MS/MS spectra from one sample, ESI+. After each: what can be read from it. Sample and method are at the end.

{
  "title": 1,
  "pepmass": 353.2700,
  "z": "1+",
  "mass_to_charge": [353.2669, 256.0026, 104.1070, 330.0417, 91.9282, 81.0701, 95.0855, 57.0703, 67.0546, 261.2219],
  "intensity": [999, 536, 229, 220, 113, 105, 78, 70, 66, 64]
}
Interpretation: Ion formula C21H37O4+; adduct and structure open. This scan alone may not settle the call. Observed at 6.8 min.

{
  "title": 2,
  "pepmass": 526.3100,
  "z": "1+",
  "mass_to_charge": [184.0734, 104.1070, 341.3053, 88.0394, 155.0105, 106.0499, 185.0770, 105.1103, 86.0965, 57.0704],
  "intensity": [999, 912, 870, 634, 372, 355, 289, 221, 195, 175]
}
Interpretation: Low-mass fragments fit 106.0499 C3H8NO3+, 104.1070 C5H14NO+, 88.0394 C3H6NO2+, 86.0965 C5H12N+, 57.0704 C4H9+. Possible markers: 104.1070 (choline). No confident formula. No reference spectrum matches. Observed at 6.9 min.

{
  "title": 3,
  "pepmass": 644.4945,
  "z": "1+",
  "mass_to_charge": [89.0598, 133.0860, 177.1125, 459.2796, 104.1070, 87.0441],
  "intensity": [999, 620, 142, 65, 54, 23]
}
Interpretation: Ion C32H70NO11+, likely [M+NH4]+ of C32H66O11; structure open. Observed at 6.9 min.
Annotated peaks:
- 459.2796 = C20H43O11+ loss of C12H27N
- 177.1125 = C8H17O4+
- 133.0860 = C6H13O3+
- 89.0598 = C4H9O2+
Possible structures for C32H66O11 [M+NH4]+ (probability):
- CCCCCCCCCCCCOCCOCCOCCOCCOCCOCCOCCOCCOCCOCCO, p=37%
- CC(C)CC(C)CC(CC(C)C)OCCOCCOCCOCCOCCOCCOCCOCCOCCOCCO, p=6%
- CCCCCCCCCCC(C)OCCOCCOCCOCCOCCOCCOCCOCCOCCOCCO (in silico), p=4%
- not listed, p=53%

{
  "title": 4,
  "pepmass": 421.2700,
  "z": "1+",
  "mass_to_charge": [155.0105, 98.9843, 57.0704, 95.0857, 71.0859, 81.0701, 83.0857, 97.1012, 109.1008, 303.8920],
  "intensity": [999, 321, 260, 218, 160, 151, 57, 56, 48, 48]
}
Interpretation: Tentative composition C21H42O6P+. Likely class: Glycerophospholipids. Observed at 6.9 min.
Annotated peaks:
- 155.0105 = C3H8O5P+
- 109.1008 = C8H13+
- 98.9843 = H4O4P+
- 97.1012 = C7H13+
- 95.0857 = C7H11+
- 83.0857 = C6H11+
- 81.0701 = C6H9+
- 71.0859 = C5H11+
- 57.0704 = C4H9+
Possible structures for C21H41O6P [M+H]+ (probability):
- CPA(18:0/0:0), CCCCCCCCCCCCCCCCCC(=O)OCC1COP(=O)(O)O1, p=41%
- not listed, p=59%

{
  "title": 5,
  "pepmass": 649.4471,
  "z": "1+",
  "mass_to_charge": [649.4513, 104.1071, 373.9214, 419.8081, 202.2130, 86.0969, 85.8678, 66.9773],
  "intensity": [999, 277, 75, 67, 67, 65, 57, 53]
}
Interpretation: Low-mass fragments fit 104.1071 C5H14NO+, 86.0969 C5H12N+. Possible markers: 104.1071 (choline), 86.0969 (leucine or isoleucine immonium). No confident formula. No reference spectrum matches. Observed at 6.9 min.

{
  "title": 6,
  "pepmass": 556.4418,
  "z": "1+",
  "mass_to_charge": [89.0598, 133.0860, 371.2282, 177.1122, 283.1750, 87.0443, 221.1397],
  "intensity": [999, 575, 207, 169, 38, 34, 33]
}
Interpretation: [M+NH4]+ of C28H58O9; probably Octaethylene glycol monododecyl ether, CCCCCCCCCCCCOCCOCCOCCOCCOCCOCCOCCOCCO or a near isomer. Observed at 6.9 min.
Annotated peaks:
- 371.2282 = C16H35O9+ loss of C12H27N
- 177.1122 = C8H17O4+
- 133.0860 = C6H13O3+
- 89.0598 = C4H9O2+
Possible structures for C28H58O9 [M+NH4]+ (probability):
- Octaethylene glycol monododecyl ether, CCCCCCCCCCCCOCCOCCOCCOCCOCCOCCOCCOCCO, p=74%
- not listed, p=26%

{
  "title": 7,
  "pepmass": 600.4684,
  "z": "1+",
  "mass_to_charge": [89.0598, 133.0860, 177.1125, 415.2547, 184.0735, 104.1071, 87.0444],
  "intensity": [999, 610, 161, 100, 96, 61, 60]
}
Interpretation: [M+NH4]+ of C30H62O10; probably Polidocanol, CCCCCCCCCCCCOCCOCCOCCOCCOCCOCCOCCOCCOCCO or a near isomer. Likely class: Organooxygen compounds. Observed at 6.9 min.
Annotated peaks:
- 415.2547 = C18H39O10+ loss of C12H27N
- 177.1125 = C8H17O4+
- 133.0860 = C6H13O3+
- 89.0598 = C4H9O2+
- 87.0444 = C4H7O2+
Possible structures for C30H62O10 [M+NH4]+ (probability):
- Polidocanol, CCCCCCCCCCCCOCCOCCOCCOCCOCCOCCOCCOCCOCCO, p=85%
- not listed, p=15%

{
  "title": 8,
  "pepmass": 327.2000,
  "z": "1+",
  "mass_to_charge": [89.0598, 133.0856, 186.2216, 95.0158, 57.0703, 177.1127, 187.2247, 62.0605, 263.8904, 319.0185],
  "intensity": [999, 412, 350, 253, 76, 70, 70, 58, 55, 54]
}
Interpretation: heptaethylene glycol, OCCOCCOCCOCCOCCOCCOCCO; C14H30O8, [M+H]+. No standard was run. This scan alone may not settle the call. Observed at 6.9 min.
Annotated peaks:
- 177.1127 = C8H17O4+ (*CCOCCOCCOCCO)
- 133.0856 = C6H13O3+ (*CCOCCOCCO)
- 89.0598 = C4H9O2+ (*CCOCCO)
- 57.0703 = C4H9+
Possible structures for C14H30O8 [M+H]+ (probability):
- heptaethylene glycol, OCCOCCOCCOCCOCCOCCOCCO, p=92%
- not listed, p=8%

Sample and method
Organism: Mus musculus
Instrument: Q Exactive
Method: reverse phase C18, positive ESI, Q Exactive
Extract: methanol-water (1:1)
Material: stomach
Project: ABX 3D Mouse Plates 1-16
